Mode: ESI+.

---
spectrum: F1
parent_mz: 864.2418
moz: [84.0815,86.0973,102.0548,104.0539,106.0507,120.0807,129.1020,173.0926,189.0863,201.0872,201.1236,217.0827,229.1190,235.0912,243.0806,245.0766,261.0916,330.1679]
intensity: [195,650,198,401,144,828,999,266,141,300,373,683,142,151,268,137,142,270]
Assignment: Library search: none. No formula scored well. Fragments with one fitting formula: 102.0548 C4H8NO2+. Eluted at 270 s.

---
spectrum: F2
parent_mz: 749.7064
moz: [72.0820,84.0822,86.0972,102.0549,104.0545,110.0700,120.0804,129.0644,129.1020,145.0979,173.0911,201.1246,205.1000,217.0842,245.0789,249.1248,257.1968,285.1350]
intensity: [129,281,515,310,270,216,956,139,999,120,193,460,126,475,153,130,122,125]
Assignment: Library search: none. No formula scored well. Fragments with one fitting formula: 173.0911 C7H13N2O3+, 129.0644 C5H9N2O2+, 110.0700 C5H8N3+, 102.0549 C4H8NO2+. Eluted at 270 s.

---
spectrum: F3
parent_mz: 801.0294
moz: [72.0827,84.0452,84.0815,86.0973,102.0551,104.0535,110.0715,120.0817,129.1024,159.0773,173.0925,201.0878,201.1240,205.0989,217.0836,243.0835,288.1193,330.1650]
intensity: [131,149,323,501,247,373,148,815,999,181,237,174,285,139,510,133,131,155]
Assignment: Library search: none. No formula scored well. Eluted at 271 s.

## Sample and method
Species: Rattus sp.
Instrument: maXis
Preparation in this study: C18 reversed-phase UHPLC with Bruker maXis Impact, positive polarity LC-MS/MS.
This injection: material: pelvic floor muscle; extract: dilution 1X
Title: Rat Pelvic Floor Muscles Test Dataset Upload 2
MassIVE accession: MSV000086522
